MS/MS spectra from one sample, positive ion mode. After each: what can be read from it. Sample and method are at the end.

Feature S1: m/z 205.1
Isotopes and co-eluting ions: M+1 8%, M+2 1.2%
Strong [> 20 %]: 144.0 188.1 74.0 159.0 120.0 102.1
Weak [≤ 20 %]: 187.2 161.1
Tentative composition C7H13N2O5+. The call may need more than this one scan. RT = 8.9 min Energy setting: 35.

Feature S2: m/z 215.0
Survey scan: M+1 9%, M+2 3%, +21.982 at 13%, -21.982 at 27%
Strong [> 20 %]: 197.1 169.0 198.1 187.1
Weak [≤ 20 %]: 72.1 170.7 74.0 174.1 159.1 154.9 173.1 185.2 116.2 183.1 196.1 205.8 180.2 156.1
Tentative composition C6H8NaO7+. The call may need more than this one scan. RT = 8.9 min Energy setting: 35.

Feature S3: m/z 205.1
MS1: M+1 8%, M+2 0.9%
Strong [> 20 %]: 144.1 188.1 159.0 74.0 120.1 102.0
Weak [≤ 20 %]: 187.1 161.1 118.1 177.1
Tentative composition C7H13N2O5+. The call may need more than this one scan. RT = 9.0 min Energy setting: 35.

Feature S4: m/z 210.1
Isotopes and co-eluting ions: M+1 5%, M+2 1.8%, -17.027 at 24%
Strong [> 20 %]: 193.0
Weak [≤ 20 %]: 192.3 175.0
Tentative composition C6H12NO7+. The call may need more than this one scan. RT = 9.0 min Energy setting: 35.

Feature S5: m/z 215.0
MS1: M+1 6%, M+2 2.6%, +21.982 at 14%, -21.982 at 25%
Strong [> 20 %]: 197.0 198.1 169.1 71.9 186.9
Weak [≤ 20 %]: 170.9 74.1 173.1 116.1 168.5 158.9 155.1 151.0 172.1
Tentative composition C6H8NaO7+. The call may need more than this one scan. RT = 9.0 min Energy setting: 35.

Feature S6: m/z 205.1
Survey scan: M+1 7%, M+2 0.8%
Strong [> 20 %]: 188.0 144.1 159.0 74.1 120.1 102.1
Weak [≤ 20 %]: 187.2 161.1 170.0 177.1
Tentative composition C7H13N2O5+. The call may need more than this one scan. RT = 9.0 min Energy setting: 35.

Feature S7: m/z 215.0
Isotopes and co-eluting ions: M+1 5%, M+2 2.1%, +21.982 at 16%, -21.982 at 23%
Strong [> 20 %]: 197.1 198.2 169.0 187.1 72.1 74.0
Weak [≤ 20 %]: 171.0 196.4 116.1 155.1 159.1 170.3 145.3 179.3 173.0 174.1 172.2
Tentative composition C6H8NaO7+. The call may need more than this one scan. RT = 9.0 min Energy setting: 35.

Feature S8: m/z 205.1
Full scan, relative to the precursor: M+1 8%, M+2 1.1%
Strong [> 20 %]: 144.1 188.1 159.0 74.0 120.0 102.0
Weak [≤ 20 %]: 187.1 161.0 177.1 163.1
Tentative composition C7H13N2O5+. The call may need more than this one scan. RT = 9.0 min Energy setting: 35.

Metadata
Listed for the study as a whole: Medicago truncatula, blank sample
MS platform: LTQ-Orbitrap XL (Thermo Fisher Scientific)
This injection: cultivar: Jemalong A17; organism: Medicago truncatula; treatment: 34S-labeled; tissue: shoot
Dataset: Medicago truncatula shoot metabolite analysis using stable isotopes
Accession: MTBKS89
